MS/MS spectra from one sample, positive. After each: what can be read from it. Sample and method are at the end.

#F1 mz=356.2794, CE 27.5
strong (>30%): 227.1277 [C12H19O4+ from *c1ccc(OCCOCCOCCO)cc1] 121.0650 [C8H9O+] 57.0708 [C4H9+ from *C(C)(C)C]
medium (5-30%): 165.0912 [C10H13O2+ (C10H25NO2 lost)] 89.0603 93.0704 [C7H9+] 133.0862 91.0548 [C7H7+] 228.1309 95.0498 [C6H7O+]
weak (<5%): 103.0545 [C8H7+]
Result: [M+NH4]+ of C20H34O4, probably CC(C)(C)CC(C)(C)c1ccc(OCCOCCOCCO)cc1.
Candidates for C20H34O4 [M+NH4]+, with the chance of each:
- CC(C)(C)CC(C)(C)c1ccc(OCCOCCOCCO)cc1, p=0.73
- none of these, p=0.27

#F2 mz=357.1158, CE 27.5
strong (>30%): 357.1153 [C14H22NaO9+ (precursor)]
medium (5-30%): 195.0992 [C9H16NaO3+ (C5H6O6 lost)] 313.1253 [C13H22NaO7+ (CO2 lost)] 91.0548 [C7H7+] 289.0528 [C9H14NaO9+ (C5H8 lost)] 185.0422 [C6H10NaO5+ (C8H12O4 lost)]
weak (<5%): 97.0289 [C5H5O2+] 127.0391 [C6H7O3+] 287.0380 [C9H12NaO9+ (C5H10 lost)] 69.0344 [C4H5O+] 85.0291 [C4H5O2+] 245.0630 [C8H14NaO7+ (C6H8O2 lost)] 145.0496 [C6H9O4+] 271.1152 [C11H20NaO6+ (C3H2O3 lost)] 81.0342 [C5H5O+] 231.0498 [C9H11O7+ (C5H11NaO2 lost)] 87.0082 [C3H3O3+] 203.0531 [C6H12NaO6+ (C8H10O3 lost)]
Result: Best ion formula, uncertain: C14H22NaO9+.

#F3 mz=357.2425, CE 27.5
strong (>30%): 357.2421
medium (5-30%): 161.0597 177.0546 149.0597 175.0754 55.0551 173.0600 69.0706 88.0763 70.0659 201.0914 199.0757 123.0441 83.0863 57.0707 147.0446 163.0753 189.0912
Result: Low-mass fragments fit 123.0441 C7H7O2+, 88.0763 C4H10NO+. No formula scored well. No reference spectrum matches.

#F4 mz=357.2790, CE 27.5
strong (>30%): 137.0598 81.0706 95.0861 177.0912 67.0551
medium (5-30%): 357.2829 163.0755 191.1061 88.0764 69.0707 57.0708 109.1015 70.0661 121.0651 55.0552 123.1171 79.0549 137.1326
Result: Low-mass fragments fit 137.1326 C10H17+, 123.1171 C9H15+, 121.0651 C8H9O+, 109.1015 C8H13+, 95.0861 C7H11+. No formula scored well. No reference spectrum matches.

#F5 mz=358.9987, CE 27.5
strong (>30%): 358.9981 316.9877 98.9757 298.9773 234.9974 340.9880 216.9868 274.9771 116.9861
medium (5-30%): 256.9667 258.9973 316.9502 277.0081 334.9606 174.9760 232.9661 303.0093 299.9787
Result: Reads as inorganic or metal-containing ion.

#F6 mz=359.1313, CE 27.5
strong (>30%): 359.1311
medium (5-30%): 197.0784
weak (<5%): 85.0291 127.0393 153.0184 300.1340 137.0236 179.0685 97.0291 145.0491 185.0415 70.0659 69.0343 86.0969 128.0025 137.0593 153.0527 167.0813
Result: Losses from the precursor: C6H10O5 to 197.0784, C6H12O6 to 179.0685. Low-mass fragments fit 167.0813 C8H11N2O2+, 127.0393 C6H7O3+, 86.0969 C5H12N+. No formula scored well. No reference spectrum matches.

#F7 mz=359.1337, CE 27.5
strong (>30%): 161.0598 [C10H9O2+ (C6H14O7 lost)] 203.0703 175.0755 [C11H11O2+ (C5H12O7 lost)] 245.0811 [C14H13O4+ (C2H10O5 lost)] 85.0290 [C4H5O2+] 179.0702 [C10H11O3+ (C6H12O6 lost)] 263.0913 [C14H15O5+ (C2H8O4 lost)]
medium (5-30%): 137.0597 [C8H9O2+] 217.0860 [C13H13O3+ (C3H10O6 lost)] 221.0810 [C12H13O4+ (C4H10O5 lost)] 127.0393 [C6H7O3+] 359.1307 [C16H23O9+ (precursor)] 145.0495 [C6H9O4+] 215.0702 [C13H11O3+ (C3H12O6 lost)] 151.0754 [C9H11O2+] 287.0914 [C16H15O5+ (H8O4 lost)] 233.0808 [C13H13O4+ (C3H10O5 lost)] 197.0807 [C10H13O4+ (C6H10O5 lost)]
Result: Ion C16H23O9+, likely [M+H]+ of C16H22O9; structure open.

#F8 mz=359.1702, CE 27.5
strong (>30%): 197.1173 [C11H17O3+ (C6H10O5 lost)] 179.1067 [C11H15O2+ (C6H12O6 lost)]
medium (5-30%): 85.0291 [C4H5O2+] 135.1170 [C10H15+] 133.1013 [C10H13+] 107.0860 [C8H11+] 161.0962 [C11H13O+ (C6H14O7 lost)] 93.0705 [C7H9+] 69.0343 [C4H5O+] 97.0290 [C5H5O2+] 127.0391 [C6H7O3+] 105.0703 [C8H9+]
weak (<5%): 198.1204 91.0547 [C7H7+] 145.0500 109.0287 208.0975
Result: Tentatively CC1(C)CC(OC2OC(CO)C(O)C(O)C2O)CC2(C)OC(=O)C=C12 or a related isomer (C17H26O8, [M+H]+).
Candidates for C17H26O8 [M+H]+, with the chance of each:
- CC1(C)CC(OC2OC(CO)C(O)C(O)C2O)CC2(C)OC(=O)C=C12, p=0.61
- none of these, p=0.39

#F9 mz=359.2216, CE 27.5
strong (>30%): 359.2215 [C22H31O4+ (precursor)] 205.0495 [C11H9O4+ (C11H22 lost)]
medium (5-30%): 153.0182 [C7H5O4+] 179.0337 [C9H7O4+ (C13H24 lost)] 192.0419 [C10H8O4+•] 139.0390 [C7H7O3+]
weak (<5%): 303.1590 [C18H23O4+ (C4H8 lost)] 317.1749 [C19H25O4+ (C3H6 lost)] 69.0707 [C5H9+] 289.1428 [C17H21O4+ (C5H10 lost)] 219.0657 [C12H11O4+ (C10H20 lost)] 193.0495 [C10H9O4+ (C12H22 lost)] 275.1277 [C16H19O4+ (C6H12 lost)] 55.0551 [C4H7+] 57.0708 [C4H9+] 191.0339 [C10H7O4+ (C12H24 lost)] 261.1116 [C15H17O4+ (C7H14 lost)] 206.0547
Result: Ion C22H31O4+, likely [M+H]+ of C22H30O4; structure open.

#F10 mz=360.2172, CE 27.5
strong (>30%): 316.1907 [C19H26NO3+ (C2H4O lost)] 360.2169 [C21H30NO4+ (precursor)] 152.1435 [C10H18N+]
medium (5-30%): 123.0443 [C7H7O2+] 150.1278 [C10H16N+] 119.0495 [C8H7O+] 108.0812 [C7H10N+] 147.0441 [C9H7O2+] 165.0550 [C9H9O3+ (C12H21NO lost)] 317.1944 122.0966 [C8H12N+] 95.0497 [C6H7O+] 151.1362
weak (<5%): 107.0495 [C7H7O+] 91.0549 [C7H7+] 93.0705 [C7H9+] 145.1012 [C11H13+] 121.0653
Result: Best ion formula, uncertain: C21H30NO4+.

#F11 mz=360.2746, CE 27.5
strong (>30%): 71.0499 [C4H7O+] 173.1176 [C9H17O3+ (C10H21NO2 lost)] 67.0551 [C5H7+] 79.0549 [C6H7+] 121.1011 [C9H13+] 275.2011 [C18H27O2+ (CH11NO3 lost)] 81.0706 [C6H9+] 104.9928 105.0697 [C8H9+] 141.1026 69.0706 [C5H9+] 95.0865 [C7H11+] 93.0711 91.0549 [C7H7+]
Result: Ion C19H38NO5+, likely [M+NH4]+ of C19H34O5; structure open.

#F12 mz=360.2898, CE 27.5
strong (>30%): 360.2896 [C23H38NO2+ (precursor)] 163.0754 [C10H11O2+ (C13H27N lost)]
medium (5-30%): 177.0910 [C11H13O2+ (C12H25N lost)] 70.0659 [C4H8N+] 149.0597 [C9H9O2+] 175.0753 [C11H11O2+ (C12H27N lost)] 343.2621 55.0551 [C4H7+] 69.0707 [C5H9+] 137.0599 [C8H9O2+] 159.0806 [C11H11O+] 161.0597 [C10H9O2+ (C13H29N lost)]
weak (<5%): 95.0859 [C7H11+] 342.2787 [C23H36NO+ (H2O lost)] 83.0861 [C6H11+] 123.0445 [C7H7O2+] 157.0642 [C11H9O+] 135.0807 [C9H11O+]
Result: Ion C23H38NO2+, likely [M+H]+ of C23H37NO2; structure open.

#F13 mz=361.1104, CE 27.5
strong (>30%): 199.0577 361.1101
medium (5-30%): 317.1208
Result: Losses from the precursor: C6H10O5 to 199.0577. Candidate ion formulas, none certain: C19H21O5S+ (67% of fragment height). Under C19H21O5S+: fragments: 317.1208 C18H21O3S+, 199.0577 C13H11S+. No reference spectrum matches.

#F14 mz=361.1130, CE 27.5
strong (>30%): 167.0704 [C9H11O3+ (C6H10O7 lost)] 140.0468 [C7H8O3+•] 199.0602 [C9H11O5+ (C6H10O5 lost)] 155.0703 [C8H11O3+] 137.0597 [C8H9O2+] 199.0965 [C10H15O4+ (C5H6O6 lost)]
medium (5-30%): 95.0497 [C6H7O+] 121.0651 [C8H9O+] 123.0443 [C7H7O2+] 139.0754 [C8H11O2+] 93.0704 [C7H9+] 181.0496 [C9H9O4+ (C6H12O6 lost)] 149.0597 [C9H9O2+] 79.0549 [C6H7+] 123.0808 [C8H11O+] 85.0292 [C4H5O2+] 125.0235 [C6H5O3+]
weak (<5%): 91.0548 [C7H7+]
Result: Ion C15H21O10+, likely [M+H]+ of C15H20O10; structure open.
Candidates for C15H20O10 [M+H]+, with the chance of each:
- Benzoic acid + 1O, 2MeO, O-Hex, COc1cc(C(=O)OC2OC(CO)C(O)C(O)C2O)cc(OC)c1O, p=0.13
- none of these, p=0.87

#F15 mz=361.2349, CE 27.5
strong (>30%): 361.2350 [C20H34NaO4+ (precursor)]
weak (<5%): 121.0651 [C8H9O+] 151.0756 [C9H11O2+] 249.1094 [C12H18NaO4+ (C8H16 lost)] 89.0602 91.0547 [C7H7+] 93.0702 [C7H9+] 122.0688 104.9925 143.1736
Result: Best ion formula, uncertain: C20H34NaO4+.

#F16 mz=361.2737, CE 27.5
strong (>30%): 361.2736 [C23H37O3+ (precursor)]
medium (5-30%): 319.2629 [C21H35O2+ (C2H2O lost)] 137.0598 [C8H9O2+] 85.0290 [C4H5O2+] 129.0184 124.0522 [C7H8O2+•]
weak (<5%): 185.0808 67.0551 [C5H7+] 57.0707 [C4H9+] 249.1852 [C16H25O2+ (C7H12O lost)] 81.0706 [C6H9+] 263.1990 95.0860 [C7H11+] 69.0707 [C5H9+] 179.0707 [C10H11O3+ (C13H26 lost)] 221.1535 [C14H21O2+ (C9H16O lost)] 151.0759 [C9H11O2+] 320.2665
Result: Ion C23H37O3+, likely [M+H]+ of C23H36O3; structure open.

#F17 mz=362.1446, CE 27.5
strong (>30%): 183.0652 [C9H11O4+ (C6H13NO5 lost)] 139.0754 [C8H11O2+]
medium (5-30%): 85.0290 [C4H5O2+] 165.0548 [C9H9O3+ (C6H15NO6 lost)] 124.0521 [C7H8O2+•] 165.0911 [C10H13O2+ (C5H11NO7 lost)] 107.0496 [C7H7O+]
weak (<5%): 69.0343 [C4H5O+] 91.0547 [C7H7+] 184.0684 79.0549 [C6H7+] 127.0391 [C6H7O3+] 123.0442 [C7H7O2+] 145.0497 60.0453 97.0286
Result: Tentatively COc1cc(C(=O)O)cc(C)c1OC1OC(CO)C(O)C(O)C1O or a related isomer (C15H20O9, [M+NH4]+).

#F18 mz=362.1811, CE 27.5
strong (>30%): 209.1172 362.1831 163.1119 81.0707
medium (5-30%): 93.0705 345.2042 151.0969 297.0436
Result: Low-mass fragments fit 163.1119 C11H15O+, 151.0969 C6H15O4+. No formula scored well. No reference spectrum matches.

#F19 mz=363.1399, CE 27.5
strong (>30%): 166.0499 [C8H8NO3+ (C6H15NO6 lost)] 184.0604 [C8H10NO4+ (C6H13NO5 lost)] 138.0549 [C7H8NO2+] 208.0603 180.0655 [C9H10NO3+ (C5H13NO6 lost)]
medium (5-30%): 85.0291 [C4H5O2+] 67.0550 [C5H7+] 167.0704 [C9H11O3+ (C5H12N2O6 lost)] 226.0711 [C10H12NO5+ (C4H11NO4 lost)] 232.0606 [C12H10NO4+ (C2H13NO5 lost)] 204.0656 [C11H10NO3+ (C3H13NO6 lost)] 95.0496 [C6H7O+] 250.0711 [C12H12NO5+ (C2H11NO4 lost)] 97.0290 [C5H5O2+] 81.0340 [C5H5O+] 134.0604 [C8H8NO+]
weak (<5%): 274.0709 [C14H12NO5+ (H11NO4 lost)] 167.0540
Result: Ion C14H23N2O9+, likely [M+NH4]+ of C14H19NO9; structure open.

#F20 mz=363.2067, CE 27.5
strong (>30%): 176.1434 [C12H18N+ (C11H9NO2 lost)] 146.0600 [C9H8NO+] 188.0706 [C11H10NO2+ (C12H17N lost)]
medium (5-30%): 118.0654 [C8H8N+] 363.2065 [C23H27N2O2+ (precursor)] 144.0808 [C10H10N+] 177.1468
weak (<5%): 170.0603
Result: Best ion formula, uncertain: C23H27N2O2+.

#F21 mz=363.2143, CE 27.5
strong (>30%): 363.2141 [C19H32NaO5+ (precursor)]
weak (<5%): 271.1698 [C18H23O2+ (CH9NaO3 lost)] 345.2034 [C19H30NaO4+ (H2O lost)] 79.0550 [C6H7+] 55.0551 [C4H7+] 119.0858 [C9H11+] 189.1125 [C9H17O4+ (C10H15NaO lost)] 117.0704 [C9H9+] 125.0963 [C8H13O+] 145.0650 [C10H9O+] 67.0551 [C5H7+] 91.0547 [C7H7+] 81.0706 [C6H9+] 83.0860 [C6H11+] 107.0861 [C8H11+] 97.1016 [C7H13+] 93.0704 [C7H9+] 331.1866
Result: Ion C19H32NaO5+, likely [M+Na]+ of C19H32O5; structure open.

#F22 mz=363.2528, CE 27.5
strong (>30%): 363.2527 [C22H35O4+ (precursor)] 71.0863 [C5H11+]
medium (5-30%): 99.0809 [C6H11O+] 137.0597 [C8H9O2+] 139.0753 [C8H11O2+] 163.0754 [C10H11O2+] 81.0706 [C6H9+] 95.0861 [C7H11+] 109.1015 [C8H13+] 67.0550 [C5H7+] 55.0551 [C4H7+] 83.0861 [C6H11+] 177.0910 [C11H13O2+ (C11H22O2 lost)] 97.1017 [C7H13+] 69.0707 [C5H9+] 107.0495 [C7H7O+] 189.1638 [C14H21+ (C8H14O4 lost)] 123.1171 [C9H15+]
Result: Ion C22H35O4+, likely [M+H]+ of C22H34O4; structure open.

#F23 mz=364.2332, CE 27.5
strong (>30%): 153.1274 [C10H17O+]
medium (5-30%): 135.1170 [C10H15+] 81.0706 [C6H9+] 93.0704 [C7H9+] 107.0860 [C8H11+] 71.0499 [C4H7O+]
weak (<5%): 69.0916 69.0958 79.0549 [C6H7+] 149.1329 [C11H17+] 109.1019
Result: Best ion formula, uncertain: C17H34NO7+.

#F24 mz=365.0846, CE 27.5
strong (>30%): 203.0527 [C6H12NaO6+ (C9H6O3 lost)] 185.0423 [C6H10NaO5+ (C9H8O4 lost)]
medium (5-30%): 245.0515 325.9528
weak (<5%): 219.0909 193.8817 197.0299 [C5H9O8+ (C10H9NaO lost)] 54.9570
Result: Tentatively Caffeic acid hexoside, O=C(C=Cc1ccc(O)c(O)c1)OC1OC(CO)C(O)C(O)C1O or a related isomer (C15H18O9, [M+Na]+).
Candidates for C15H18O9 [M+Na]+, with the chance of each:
- Caffeic acid hexoside, O=C(C=Cc1ccc(O)c(O)c1)OC1OC(CO)C(O)C(O)C1O, p=0.17
- O=CC(OC(=O)C=Cc1ccc(O)c(O)c1)C(O)C(O)C(O)CO, p=0.04
- none of these, p=0.79

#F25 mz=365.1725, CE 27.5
strong (>30%): 365.1721 [C18H30KO5+ (precursor)] 333.0981
medium (5-30%): 291.1950 [C18H27O3+ (H3KO2 lost)] 269.1059 273.1842 [C18H25O2+ (H5KO3 lost)] 67.0550 [C5H7+] 69.0707 [C5H9+] 79.0550 [C6H7+] 56.9657 81.0706 [C6H9+] 105.0707 [C8H9+] 55.0551 [C4H7+] 91.0550 [C7H7+] 93.0704 [C7H9+] 223.1334 [C13H19O3+ (C5H11KO2 lost)] 119.0860 [C9H11+] 291.0864 107.0861 [C8H11+]
Result: Ion C18H30KO5+, likely [M+K]+ of C18H30O5; structure open.

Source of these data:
Source given for the study: Ardisia japonica
Acquired on: Q Exactive
Title: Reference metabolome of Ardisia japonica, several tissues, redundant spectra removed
